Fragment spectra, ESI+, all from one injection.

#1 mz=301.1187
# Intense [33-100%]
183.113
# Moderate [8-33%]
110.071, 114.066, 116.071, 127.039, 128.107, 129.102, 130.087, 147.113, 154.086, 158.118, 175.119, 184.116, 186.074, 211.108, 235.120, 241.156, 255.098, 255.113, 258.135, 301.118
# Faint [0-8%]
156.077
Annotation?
Ion formula C16H17N2O4+; adduct and structure open. This scan alone may not settle the call. Observed at 51 s.

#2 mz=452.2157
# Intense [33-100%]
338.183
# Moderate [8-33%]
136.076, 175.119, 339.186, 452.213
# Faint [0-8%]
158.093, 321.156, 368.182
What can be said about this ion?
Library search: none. Ranked ion formulas (unconfirmed): C21H26N9O3+ (score 0.17, explains 93%); C20H30N5O7+ (score 0.12, explains 93%). By mass alone: 158.093 C6H12N3O2+, 136.076 C8H10NO+. Observed at 64 s.

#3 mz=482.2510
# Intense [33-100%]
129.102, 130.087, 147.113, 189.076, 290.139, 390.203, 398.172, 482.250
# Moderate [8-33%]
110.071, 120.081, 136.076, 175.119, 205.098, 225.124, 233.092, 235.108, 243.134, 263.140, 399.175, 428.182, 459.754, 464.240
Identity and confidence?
Ion formula probably C23H36N3O8+. Estimated probability 0.56. Observed at 125 s.
Annotated peaks: 110.071 C5H8N3+ | 130.087 C6H12NO2+ | 136.076 C8H10NO+ | 147.113 C6H15N2O2+ | 189.076 C8H13O5+ | 205.098 C11H13N2O2+ | 225.124 C11H17N2O3+ | 233.092 C12H13N2O3+ | 235.108 C12H15N2O3+ | 243.134 C11H19N2O4+ | 263.140 C14H19N2O3+ | 290.139 C16H20NO4+ | 390.203 C20H28N3O5+ (loss of C3H8O3) | 398.172 C21H24N3O5+ (loss of C2H12O3) | 464.240 C23H34N3O7+ (loss of H2O) | 482.250 precursor

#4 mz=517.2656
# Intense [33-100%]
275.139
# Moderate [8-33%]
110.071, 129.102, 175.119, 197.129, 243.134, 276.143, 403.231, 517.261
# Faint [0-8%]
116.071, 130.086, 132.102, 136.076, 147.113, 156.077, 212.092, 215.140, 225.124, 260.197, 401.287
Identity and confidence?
Ion formula probably C26H37N4O7+. Estimated probability 0.81. Observed at 130 s.
Annotated peaks: 110.071 C5H8N3+ | 116.071 C5H10NO2+ | 130.086 C6H12NO2+ | 132.102 C6H14NO2+ | 136.076 C8H10NO+ | 147.113 C6H15N2O2+ | 156.077 C6H10N3O2+ | 175.119 C6H15N4O2+ | 197.129 C10H17N2O2+ | 212.092 C10H14NO4+ | 215.140 C10H19N2O3+ | 225.124 C11H17N2O3+ | 243.134 C11H19N2O4+ | 260.197 C12H26N3O3+ | 275.139 C15H19N2O3+ | 403.231 C18H33N3O7+• | 517.261 precursor

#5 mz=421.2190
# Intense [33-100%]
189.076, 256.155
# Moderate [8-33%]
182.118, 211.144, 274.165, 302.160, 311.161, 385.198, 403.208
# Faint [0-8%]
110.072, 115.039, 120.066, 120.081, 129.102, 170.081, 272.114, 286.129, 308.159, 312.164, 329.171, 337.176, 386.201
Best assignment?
Ion formula probably C18H33N2O9+. This ion alone may not settle the call. Estimated probability 0.66. Observed at 149 s.
Annotated peaks: 115.039 C5H7O3+ | 170.081 C8H12NO3+ | 182.118 C10H16NO2+ | 189.076 C8H13O5+ | 211.144 C11H19N2O2+ | 256.155 C13H22NO4+ | 272.114 C12H18NO6+ | 274.165 C13H24NO5+ | 286.129 C13H20NO6+ | 302.160 C14H24NO6+ | 311.161 C15H23N2O5+ | 329.171 C15H25N2O6+ (loss of C3H8O3) | 337.176 C17H25N2O5+ (loss of CH8O4) | 385.198 C18H29N2O7+ (loss of 2 H2O) | 403.208 C18H31N2O8+ (loss of H2O)

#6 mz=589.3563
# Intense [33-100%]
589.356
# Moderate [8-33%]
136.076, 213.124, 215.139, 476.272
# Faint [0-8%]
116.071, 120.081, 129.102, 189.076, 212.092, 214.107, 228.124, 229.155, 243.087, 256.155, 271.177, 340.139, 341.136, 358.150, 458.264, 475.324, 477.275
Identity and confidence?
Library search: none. No confident formula. By mass alone: 136.076 C8H10NO+, 116.071 C5H10NO2+. Observed at 212 s.

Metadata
Source: Rhizobacter sp. OV335
Mass spectrometer: Q Exactive
Extract: methanol-water (1:1)
Material: culture supernatant
Medium: R2A
Strain: Rhizobacter sp. OV335
Method: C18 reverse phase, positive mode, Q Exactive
Dataset: Populus trees 153 microbial isolates
Tags: Populus tree, Plant-microbiome
